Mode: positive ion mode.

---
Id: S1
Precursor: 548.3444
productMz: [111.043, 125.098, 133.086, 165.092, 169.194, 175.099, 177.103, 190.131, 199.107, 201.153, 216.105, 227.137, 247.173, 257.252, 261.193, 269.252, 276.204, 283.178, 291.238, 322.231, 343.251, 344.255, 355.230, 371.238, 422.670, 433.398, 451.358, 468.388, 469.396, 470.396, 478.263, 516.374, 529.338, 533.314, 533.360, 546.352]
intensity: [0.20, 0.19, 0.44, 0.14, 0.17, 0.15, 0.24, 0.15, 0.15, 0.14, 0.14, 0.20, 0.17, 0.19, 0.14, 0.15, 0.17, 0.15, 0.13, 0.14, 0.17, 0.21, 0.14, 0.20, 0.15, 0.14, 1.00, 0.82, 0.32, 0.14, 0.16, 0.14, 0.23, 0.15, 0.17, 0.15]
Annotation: Tentative composition C24H54NO10S+. This scan alone may not settle the call. Retention time: 6.3 min.

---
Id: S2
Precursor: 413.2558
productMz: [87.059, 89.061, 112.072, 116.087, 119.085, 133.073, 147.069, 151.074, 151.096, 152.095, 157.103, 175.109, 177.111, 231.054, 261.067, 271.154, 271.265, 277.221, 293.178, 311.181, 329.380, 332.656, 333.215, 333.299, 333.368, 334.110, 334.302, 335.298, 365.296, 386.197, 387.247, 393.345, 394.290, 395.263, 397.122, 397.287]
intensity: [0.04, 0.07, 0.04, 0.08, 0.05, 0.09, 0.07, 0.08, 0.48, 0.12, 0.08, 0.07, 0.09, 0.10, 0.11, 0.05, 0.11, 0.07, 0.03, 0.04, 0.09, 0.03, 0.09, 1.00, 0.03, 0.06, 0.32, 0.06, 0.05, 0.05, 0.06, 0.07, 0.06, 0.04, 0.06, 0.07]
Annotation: Tentatively 2-[2-(2-tridecoxyethoxy)ethoxy]ethyl hydrogen sulfate, CCCCCCCCCCCCCOCCOCCOCCOS(=O)(=O)O or a related isomer (C19H40O7S, [M+H]+). Class: Organic sulfuric acids and derivatives. This scan alone may not settle the call. Retention time: 6.4 min.
Candidates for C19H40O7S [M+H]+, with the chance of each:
2-[2-(2-tridecoxyethoxy)ethoxy]ethyl hydrogen sulfate, CCCCCCCCCCCCCOCCOCCOCCOS(=O)(=O)O, p=0.52
something else, p=0.48
Fragment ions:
333.299 = C19H41O4+ (loss of SO3)
277.221 = C15H33O2S+ (loss of C4H8O5)
271.265 = C17H35O2+ (loss of C2H6O5S)
231.054 = C6H15O7S+ (loss of C13H26)
177.111 = C8H17O4+
151.096 = C6H15O4+
151.074 = C9H11O2+
119.085 = C9H11+
89.061 = C4H9O2+

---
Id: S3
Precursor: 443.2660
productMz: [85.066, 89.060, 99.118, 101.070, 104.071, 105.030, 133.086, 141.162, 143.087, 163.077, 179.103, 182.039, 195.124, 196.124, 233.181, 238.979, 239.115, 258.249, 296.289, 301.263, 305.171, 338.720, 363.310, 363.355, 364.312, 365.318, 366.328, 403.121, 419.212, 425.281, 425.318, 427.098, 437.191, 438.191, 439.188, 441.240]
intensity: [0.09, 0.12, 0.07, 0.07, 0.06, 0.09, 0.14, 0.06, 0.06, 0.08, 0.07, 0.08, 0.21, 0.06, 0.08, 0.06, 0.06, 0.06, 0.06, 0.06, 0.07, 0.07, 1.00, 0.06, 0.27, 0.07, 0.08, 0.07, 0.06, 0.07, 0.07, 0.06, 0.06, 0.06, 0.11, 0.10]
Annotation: Likely CCCCCCCCCCCCOCCOCCOCCOCCOS(=O)(=O)O or a close isomer (C20H42O8S, [M+H]+). Class: Organic sulfuric acids and derivatives. This scan alone may not settle the call. Retention time: 6.1 min.
Candidates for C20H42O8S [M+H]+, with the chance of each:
CCCCCCCCCCCCOCCOCCOCCOCCOS(=O)(=O)O, p=0.70
something else, p=0.30
Fragment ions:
363.310 = C20H43O5+ (loss of SO3)
239.115 = C9H19O7+
195.124 = C8H19O5+
133.086 = C6H13O3+
99.118 = C7H15+
89.060 = C4H9O2+
85.066 = C5H9O+

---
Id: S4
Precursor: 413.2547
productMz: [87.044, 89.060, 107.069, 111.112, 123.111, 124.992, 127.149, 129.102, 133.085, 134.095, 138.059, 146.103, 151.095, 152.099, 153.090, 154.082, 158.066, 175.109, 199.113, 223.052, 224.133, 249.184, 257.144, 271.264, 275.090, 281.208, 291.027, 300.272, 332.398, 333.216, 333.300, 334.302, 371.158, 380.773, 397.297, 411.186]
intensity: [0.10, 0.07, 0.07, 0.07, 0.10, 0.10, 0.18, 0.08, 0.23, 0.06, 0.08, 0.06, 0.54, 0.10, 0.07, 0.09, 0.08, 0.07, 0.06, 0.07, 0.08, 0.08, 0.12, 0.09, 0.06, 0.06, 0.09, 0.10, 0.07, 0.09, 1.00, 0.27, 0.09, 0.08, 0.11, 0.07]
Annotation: C19H41O7S+; most likely C19H40O7S as [M+H]+. No structure assigned. This scan alone may not settle the call. Retention time: 6.4 min.
Candidates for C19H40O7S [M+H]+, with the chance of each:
2-[2-(2-tridecoxyethoxy)ethoxy]ethyl hydrogen sulfate, CCCCCCCCCCCCCOCCOCCOCCOS(=O)(=O)O, p=0.47
something else, p=0.53
Fragment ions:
333.300 = C19H41O4+ (loss of SO3)
281.208 = C17H29O3+ (loss of C2H12O4S)
271.264 = C17H35O2+ (loss of C2H6O5S)
249.184 = C16H25O2+ (loss of C3H16O5S)
153.090 = C9H13O2+
151.095 = C6H15O4+
133.085 = C6H13O3+
127.149 = C9H19+
124.992 = C2H5O4S+
107.069 = C4H11O3+
89.060 = C4H9O2+
87.044 = C4H7O2+

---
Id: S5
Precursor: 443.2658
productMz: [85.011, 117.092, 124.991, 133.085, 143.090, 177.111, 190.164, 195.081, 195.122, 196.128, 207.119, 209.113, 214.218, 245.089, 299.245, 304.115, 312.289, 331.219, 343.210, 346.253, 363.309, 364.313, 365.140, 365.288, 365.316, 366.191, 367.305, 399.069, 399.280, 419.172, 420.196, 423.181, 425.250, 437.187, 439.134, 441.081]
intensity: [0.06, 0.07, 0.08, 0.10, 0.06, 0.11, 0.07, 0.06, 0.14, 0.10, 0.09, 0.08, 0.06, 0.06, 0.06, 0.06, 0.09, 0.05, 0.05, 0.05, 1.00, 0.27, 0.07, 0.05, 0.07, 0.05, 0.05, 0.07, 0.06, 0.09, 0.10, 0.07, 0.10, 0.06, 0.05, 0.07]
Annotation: Tentatively CCCCCCCCCCCCOCCOCCOCCOCCOS(=O)(=O)O or a related isomer (C20H42O8S, [M+H]+). Class: Organic sulfuric acids and derivatives. This scan alone may not settle the call. Retention time: 6.1 min.
Candidates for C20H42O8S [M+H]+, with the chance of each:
CCCCCCCCCCCCOCCOCCOCCOCCOS(=O)(=O)O, p=0.70
something else, p=0.30
Fragment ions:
365.288 = C19H41O6+ (loss of CH2O2S)
363.309 = C20H43O5+ (loss of SO3)
343.210 = C18H31O6+ (loss of C2H12O2S)
177.111 = C8H17O4+
143.090 = C8H15S+
133.085 = C6H13O3+
124.991 = C2H5O4S+
117.092 = C6H13O2+
85.011 = C4H5S+

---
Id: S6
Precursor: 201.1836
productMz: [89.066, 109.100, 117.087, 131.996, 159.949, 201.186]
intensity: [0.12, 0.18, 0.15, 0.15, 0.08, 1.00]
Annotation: Tentative composition C12H25O2+. Retention time: 6.3 min.

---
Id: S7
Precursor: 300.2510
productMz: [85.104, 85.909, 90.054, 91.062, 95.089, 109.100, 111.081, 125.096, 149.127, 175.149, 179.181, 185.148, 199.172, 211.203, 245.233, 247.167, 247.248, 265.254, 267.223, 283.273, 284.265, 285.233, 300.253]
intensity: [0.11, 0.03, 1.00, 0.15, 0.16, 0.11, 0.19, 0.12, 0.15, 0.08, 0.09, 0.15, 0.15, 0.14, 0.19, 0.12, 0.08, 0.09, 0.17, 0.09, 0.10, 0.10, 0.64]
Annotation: Tentatively Ala-C14:0, CCCCCCCCCCCCCC(=O)NC(C)C(=O)O or a related isomer (C17H33NO3, [M+H]+). Class: Carboxylic acids and derivatives. Retention time: 6.4 min.
Candidates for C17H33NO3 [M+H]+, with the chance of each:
Ala-C14:0, CCCCCCCCCCCCCC(=O)NC(C)C(=O)O, p=0.54
2-[methyl(tetradecanoyl)amino]acetic acid, CCCCCCCCCCCCCC(=O)N(C)CC(=O)O, p=0.03
something else, p=0.43
Fragment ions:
300.253 = precursor
179.181 = C13H23+ (loss of C4H11NO3)
125.096 = C8H13O+ (loss of C9H21NO2)
111.081 = C7H11O+ (loss of C10H23NO2)
109.100 = C8H13+ (loss of C9H21NO3)
90.054 = C3H8NO2+

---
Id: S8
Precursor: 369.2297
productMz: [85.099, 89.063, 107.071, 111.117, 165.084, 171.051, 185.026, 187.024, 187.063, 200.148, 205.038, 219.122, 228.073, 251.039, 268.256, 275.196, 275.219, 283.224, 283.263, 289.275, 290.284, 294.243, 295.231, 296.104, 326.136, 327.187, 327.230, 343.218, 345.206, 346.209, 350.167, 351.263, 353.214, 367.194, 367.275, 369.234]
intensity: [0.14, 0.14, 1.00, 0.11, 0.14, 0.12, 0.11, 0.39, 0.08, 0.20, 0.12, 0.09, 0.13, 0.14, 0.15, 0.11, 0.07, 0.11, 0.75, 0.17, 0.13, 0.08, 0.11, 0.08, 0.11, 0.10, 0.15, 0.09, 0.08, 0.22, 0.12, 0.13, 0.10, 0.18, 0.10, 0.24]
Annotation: Losses from the precursor: C2H2O3 to 295.231, SO3 to 289.275. Small ions: 111.117 C8H15+. Retention time: 6.3 min.

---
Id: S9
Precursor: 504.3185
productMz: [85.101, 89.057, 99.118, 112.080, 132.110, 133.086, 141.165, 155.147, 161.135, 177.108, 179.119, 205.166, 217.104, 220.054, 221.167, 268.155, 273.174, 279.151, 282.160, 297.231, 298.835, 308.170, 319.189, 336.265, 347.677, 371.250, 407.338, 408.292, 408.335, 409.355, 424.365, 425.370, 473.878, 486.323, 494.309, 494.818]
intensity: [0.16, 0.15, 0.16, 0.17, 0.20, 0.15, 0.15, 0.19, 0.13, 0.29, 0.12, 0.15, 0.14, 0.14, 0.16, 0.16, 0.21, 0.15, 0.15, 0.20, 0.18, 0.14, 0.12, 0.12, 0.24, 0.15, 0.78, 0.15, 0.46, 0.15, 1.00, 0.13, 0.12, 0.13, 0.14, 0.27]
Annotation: Tentative composition C22H50NO9S+. This scan alone may not settle the call. Retention time: 6.2 min.

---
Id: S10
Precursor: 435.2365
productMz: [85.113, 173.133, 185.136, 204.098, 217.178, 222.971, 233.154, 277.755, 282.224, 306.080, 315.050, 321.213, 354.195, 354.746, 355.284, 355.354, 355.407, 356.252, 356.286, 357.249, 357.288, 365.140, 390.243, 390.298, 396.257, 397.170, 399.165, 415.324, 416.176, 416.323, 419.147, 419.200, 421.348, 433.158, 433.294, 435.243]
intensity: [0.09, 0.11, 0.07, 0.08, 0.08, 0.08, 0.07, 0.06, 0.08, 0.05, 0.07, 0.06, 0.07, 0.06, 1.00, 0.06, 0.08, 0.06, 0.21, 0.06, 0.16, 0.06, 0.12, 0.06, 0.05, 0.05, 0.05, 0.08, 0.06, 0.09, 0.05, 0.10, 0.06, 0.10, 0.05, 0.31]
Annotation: Tentatively 2-[2-(2-tridecoxyethoxy)ethoxy]ethyl hydrogen sulfate, CCCCCCCCCCCCCOCCOCCOCCOS(=O)(=O)O or a related isomer (C19H40O7S, [M+Na]+). Another ion of the same compound would help confirm this. Retention time: 6.4 min.
Fragment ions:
435.243 = precursor
355.284 = C19H40NaO4+ (loss of SO3)
321.213 = C16H33O4S+ (loss of C3H7NaO3)
217.178 = C12H25O3+
185.136 = C11H21S+
173.133 = C13H17+

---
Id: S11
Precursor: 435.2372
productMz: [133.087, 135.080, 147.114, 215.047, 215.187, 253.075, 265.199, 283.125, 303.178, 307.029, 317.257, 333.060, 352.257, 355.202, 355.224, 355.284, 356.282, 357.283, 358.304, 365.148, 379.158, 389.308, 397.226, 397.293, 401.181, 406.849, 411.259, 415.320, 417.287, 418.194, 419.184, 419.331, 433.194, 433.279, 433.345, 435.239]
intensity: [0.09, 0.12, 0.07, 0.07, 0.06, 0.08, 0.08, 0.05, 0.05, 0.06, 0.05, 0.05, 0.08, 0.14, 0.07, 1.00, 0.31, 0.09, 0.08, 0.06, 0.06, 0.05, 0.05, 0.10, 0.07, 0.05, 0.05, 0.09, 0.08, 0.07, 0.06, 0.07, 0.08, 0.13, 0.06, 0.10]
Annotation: Tentatively 2-[2-(2-tridecoxyethoxy)ethoxy]ethyl hydrogen sulfate, CCCCCCCCCCCCCOCCOCCOCCOS(=O)(=O)O or a related isomer (C19H40O7S, [M+Na]+). Another ion of the same compound would help confirm this. Retention time: 6.4 min.
Fragment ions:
435.239 = precursor
397.226 = C18H37O7S+ (loss of CH3Na)
355.284 = C19H40NaO4+ (loss of SO3)
355.224 = C18H36NaO3S+ (loss of CH4O4)
253.075 = C9H17O6S+ (loss of C10H23NaO)
133.087 = C6H13O3+

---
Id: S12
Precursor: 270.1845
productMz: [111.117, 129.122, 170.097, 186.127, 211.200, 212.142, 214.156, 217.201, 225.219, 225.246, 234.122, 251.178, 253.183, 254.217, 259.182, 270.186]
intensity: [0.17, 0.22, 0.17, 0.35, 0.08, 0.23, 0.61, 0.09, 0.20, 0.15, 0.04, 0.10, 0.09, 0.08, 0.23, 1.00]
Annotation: Tentative composition C18H24NO+. This scan alone may not settle the call. Retention time: 6.4 min.

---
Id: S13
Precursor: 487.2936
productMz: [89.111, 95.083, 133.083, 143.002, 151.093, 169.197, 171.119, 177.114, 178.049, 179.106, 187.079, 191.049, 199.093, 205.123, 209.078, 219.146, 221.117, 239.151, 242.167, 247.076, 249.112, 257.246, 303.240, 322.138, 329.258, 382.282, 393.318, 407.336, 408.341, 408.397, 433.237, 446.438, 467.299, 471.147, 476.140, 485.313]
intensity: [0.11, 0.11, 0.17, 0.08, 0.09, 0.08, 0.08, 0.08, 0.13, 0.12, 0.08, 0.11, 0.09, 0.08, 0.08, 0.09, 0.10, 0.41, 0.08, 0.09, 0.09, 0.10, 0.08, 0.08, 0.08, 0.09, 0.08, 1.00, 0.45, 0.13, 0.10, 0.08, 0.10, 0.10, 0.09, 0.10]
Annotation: Likely C12-alkyl-5-ethoxy-sulfate, CCCCCCCCCCCCOCCOCCOCCOCCOCCOS(=O)(=O)O or a close isomer (C22H46O9S, [M+H]+). Class: Organic sulfuric acids and derivatives. This scan alone may not settle the call. Retention time: 6.1 min.
Candidates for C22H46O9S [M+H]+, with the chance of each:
C12-alkyl-5-ethoxy-sulfate, CCCCCCCCCCCCOCCOCCOCCOCCOCCOS(=O)(=O)O, p=0.70
something else, p=0.30
Fragment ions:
407.336 = C22H47O6+ (loss of SO3)
393.318 = C21H45O6+ (loss of CH2O3S)
257.246 = C16H33O2+
249.112 = C14H17O4+
239.151 = C10H23O6+
221.117 = C13H17O3+
205.123 = C13H17O2+
187.079 = C9H15O2S+
179.106 = C11H15O2+
177.114 = C8H17O4+
169.197 = C12H25+
143.002 = C2H7O5S+

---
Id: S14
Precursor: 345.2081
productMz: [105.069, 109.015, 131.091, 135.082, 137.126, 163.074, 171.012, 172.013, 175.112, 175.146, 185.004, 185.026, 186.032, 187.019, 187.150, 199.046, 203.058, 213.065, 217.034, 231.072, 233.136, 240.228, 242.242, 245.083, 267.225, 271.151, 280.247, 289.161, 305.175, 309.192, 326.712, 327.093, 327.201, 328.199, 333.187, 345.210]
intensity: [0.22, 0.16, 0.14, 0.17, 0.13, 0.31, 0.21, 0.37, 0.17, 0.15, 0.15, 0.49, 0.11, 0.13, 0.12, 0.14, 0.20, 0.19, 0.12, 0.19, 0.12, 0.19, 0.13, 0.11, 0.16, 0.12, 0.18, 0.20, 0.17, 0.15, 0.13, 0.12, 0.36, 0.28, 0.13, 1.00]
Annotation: Tentative composition C21H29O4+. This scan alone may not settle the call. Much of the strong signal is not assigned to this ion. Retention time: 6.3 min.

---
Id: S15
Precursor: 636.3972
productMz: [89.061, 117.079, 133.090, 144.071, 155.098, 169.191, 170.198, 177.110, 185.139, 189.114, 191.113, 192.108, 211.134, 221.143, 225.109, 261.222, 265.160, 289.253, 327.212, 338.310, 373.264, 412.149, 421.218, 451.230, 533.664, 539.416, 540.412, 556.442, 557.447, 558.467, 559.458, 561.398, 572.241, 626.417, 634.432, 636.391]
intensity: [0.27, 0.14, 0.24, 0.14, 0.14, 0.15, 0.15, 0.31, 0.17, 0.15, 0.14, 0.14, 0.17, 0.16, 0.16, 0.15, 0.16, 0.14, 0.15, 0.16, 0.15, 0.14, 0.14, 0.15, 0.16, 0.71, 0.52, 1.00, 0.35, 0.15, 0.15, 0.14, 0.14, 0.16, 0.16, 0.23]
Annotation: Tentative composition C28H62NO12S+. This scan alone may not settle the call. Retention time: 6.3 min.

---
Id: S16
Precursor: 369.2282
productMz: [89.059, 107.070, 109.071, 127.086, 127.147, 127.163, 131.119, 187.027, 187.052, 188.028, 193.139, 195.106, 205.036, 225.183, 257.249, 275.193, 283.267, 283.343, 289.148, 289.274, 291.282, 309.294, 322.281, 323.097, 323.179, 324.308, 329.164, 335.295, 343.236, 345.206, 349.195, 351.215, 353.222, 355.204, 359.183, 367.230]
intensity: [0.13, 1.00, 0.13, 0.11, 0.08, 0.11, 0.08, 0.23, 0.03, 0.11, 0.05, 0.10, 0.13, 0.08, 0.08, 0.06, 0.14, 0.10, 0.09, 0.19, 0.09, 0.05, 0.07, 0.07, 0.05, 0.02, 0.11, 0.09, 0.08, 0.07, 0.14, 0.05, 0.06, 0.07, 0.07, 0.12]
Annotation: Losses from the precursor: SO3 to 289.274. Small ions: 127.147 C9H19+, 107.070 C4H11O3+, 89.059 C4H9O2+. Tentative formulas, best first: C21H29N4O2+ 0.13. Retention time: 6.4 min.

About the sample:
Sample origin: Homo sapiens
Mass spectrometer: maXis
Study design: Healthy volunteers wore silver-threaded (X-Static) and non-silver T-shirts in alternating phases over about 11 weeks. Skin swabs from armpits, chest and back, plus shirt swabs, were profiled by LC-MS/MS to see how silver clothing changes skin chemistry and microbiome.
Sample metadata: time: Week 12; material: skin swab, armpit; clinical group: healthy; method: reverse phase C18, positive ESI, Maxis Impact II
Study: Lululemon clothes study
Repository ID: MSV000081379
